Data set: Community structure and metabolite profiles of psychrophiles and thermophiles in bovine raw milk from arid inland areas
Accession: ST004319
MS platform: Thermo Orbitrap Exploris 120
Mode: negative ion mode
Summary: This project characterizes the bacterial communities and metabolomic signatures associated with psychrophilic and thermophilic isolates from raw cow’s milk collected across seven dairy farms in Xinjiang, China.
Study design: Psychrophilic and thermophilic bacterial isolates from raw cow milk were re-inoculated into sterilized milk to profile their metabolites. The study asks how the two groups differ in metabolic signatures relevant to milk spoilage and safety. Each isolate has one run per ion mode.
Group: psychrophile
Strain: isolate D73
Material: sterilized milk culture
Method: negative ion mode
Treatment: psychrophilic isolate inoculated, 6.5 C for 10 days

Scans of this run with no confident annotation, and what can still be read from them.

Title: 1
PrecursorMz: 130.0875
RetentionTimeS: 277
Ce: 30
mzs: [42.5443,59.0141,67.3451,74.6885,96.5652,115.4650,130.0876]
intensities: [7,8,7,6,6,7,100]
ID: Ion formula C6H12NO2-; adduct and structure open. This scan alone may not settle the call.

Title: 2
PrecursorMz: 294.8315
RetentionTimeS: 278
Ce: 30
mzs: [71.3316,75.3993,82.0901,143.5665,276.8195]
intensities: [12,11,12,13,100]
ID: Likely inorganic or metal-containing ion. This scan alone may not settle the call.

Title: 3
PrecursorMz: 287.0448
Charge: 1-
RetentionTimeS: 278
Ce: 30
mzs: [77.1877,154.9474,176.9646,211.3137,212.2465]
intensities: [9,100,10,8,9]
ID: Likely inorganic or metal-containing ion. This scan alone may not settle the call.

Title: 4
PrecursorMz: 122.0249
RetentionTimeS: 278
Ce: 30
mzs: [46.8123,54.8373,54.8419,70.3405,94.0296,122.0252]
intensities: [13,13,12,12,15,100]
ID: Ion formula C6H4NO2-; adduct and structure open. This scan alone may not settle the call.

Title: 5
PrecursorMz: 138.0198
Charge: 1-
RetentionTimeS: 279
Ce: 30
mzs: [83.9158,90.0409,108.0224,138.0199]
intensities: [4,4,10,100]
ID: C6H4NO3-; most likely C6H5NO3 as [M-H]-. No structure assigned.

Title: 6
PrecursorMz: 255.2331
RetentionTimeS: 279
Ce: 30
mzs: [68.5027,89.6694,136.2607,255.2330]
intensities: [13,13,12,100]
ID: Tentative composition C16H31O2-. This scan alone may not settle the call. The spectrum may be mixed.

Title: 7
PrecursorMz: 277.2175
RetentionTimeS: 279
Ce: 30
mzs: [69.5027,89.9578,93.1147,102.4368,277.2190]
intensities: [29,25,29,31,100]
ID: Tentative composition C18H29O2-. This scan alone may not settle the call. Much of the strong signal is not assigned to this ion.

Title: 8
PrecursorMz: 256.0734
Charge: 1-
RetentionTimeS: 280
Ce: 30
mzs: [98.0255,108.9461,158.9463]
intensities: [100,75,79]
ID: Tentative composition C13H10N3O3-.

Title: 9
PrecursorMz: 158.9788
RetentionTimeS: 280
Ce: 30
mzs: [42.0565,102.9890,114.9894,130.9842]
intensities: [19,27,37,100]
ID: Reads as magnesium adduct ion (MgC3H3O6-).

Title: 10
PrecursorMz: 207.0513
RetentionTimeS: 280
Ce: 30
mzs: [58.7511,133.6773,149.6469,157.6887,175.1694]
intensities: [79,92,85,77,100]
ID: Ion formula C7H11O7-; adduct and structure open. This scan alone may not settle the call. Much of the strong signal is not assigned to this ion.

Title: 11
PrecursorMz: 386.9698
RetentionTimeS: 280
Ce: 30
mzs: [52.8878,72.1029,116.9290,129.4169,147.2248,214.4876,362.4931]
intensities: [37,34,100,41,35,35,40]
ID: Likely inorganic or metal-containing ion. This scan alone may not settle the call.

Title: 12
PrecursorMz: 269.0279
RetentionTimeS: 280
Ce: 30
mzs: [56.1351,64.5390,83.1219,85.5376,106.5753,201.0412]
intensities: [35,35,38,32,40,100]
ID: Tentative composition C9H10NaO8-. This ion alone may not settle the call. Much of the strong signal is not assigned to this ion.

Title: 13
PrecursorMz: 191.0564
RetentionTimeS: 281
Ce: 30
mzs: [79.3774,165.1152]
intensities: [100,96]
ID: Ion formula C7H11O6-; adduct and structure open. This scan alone may not settle the call. Much of the strong signal is not assigned to this ion.

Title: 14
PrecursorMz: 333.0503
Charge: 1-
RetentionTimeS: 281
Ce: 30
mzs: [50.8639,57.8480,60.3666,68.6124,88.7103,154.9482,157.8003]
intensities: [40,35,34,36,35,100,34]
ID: Likely inorganic or metal-containing ion. This scan alone may not settle the call.

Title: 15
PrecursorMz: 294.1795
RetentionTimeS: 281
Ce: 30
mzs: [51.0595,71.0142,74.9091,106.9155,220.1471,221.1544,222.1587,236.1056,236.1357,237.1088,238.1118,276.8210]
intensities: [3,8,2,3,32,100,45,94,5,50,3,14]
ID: [M-H]- of C17H26O4; best candidate, uncertain: CC(C)(C)C1=CC(O)(CCC(=O)O)C=C(C(C)(C)C)C1=O. What was isolated is the M+1 isotope of that ion.

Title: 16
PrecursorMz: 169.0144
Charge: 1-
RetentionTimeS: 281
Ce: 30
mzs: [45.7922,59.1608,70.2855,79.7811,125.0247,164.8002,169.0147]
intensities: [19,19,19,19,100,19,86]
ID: C7H5O5-; most likely C7H6O5 as [M-H]-. No structure assigned. This scan alone may not settle the call.
Peak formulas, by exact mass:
125.0247: C6H5O3- loss of CO2
169.0147: C7H5O5- precursor
Possible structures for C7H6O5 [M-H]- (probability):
Phloroglucinol carboxylic acid, O=C(O)c1c(O)cc(O)cc1O (30%)
Gallic acid, O=C(O)c1cc(O)c(O)c(O)c1 (11%)
something else (59%)

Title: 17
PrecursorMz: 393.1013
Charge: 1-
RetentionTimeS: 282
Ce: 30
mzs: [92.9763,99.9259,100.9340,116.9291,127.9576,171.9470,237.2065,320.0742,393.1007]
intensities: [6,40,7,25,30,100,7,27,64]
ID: Likely metal adduct ion.

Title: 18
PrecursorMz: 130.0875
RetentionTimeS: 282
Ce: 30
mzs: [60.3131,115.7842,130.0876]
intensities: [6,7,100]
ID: Ion formula C6H12NO2-; adduct and structure open. This scan alone may not settle the call.

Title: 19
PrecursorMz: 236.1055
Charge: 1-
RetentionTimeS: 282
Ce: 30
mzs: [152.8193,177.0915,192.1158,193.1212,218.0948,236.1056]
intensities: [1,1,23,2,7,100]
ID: Mass differences fit H2O to 218.0948, CO2 to 192.1158. No formula scored well. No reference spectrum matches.

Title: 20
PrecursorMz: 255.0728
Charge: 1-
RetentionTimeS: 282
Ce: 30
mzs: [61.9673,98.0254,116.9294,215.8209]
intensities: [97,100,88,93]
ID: Tentative composition C8H15O9-. This ion alone may not settle the call.

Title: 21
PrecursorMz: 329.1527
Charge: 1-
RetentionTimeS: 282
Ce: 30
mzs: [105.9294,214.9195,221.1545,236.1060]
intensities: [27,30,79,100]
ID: Tentative composition C17H26ClO4-.

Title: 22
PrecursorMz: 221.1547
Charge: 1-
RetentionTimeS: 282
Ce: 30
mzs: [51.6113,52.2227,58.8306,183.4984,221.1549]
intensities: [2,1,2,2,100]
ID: Ion formula C14H21O2-; adduct and structure open. Possibly formed in the source.
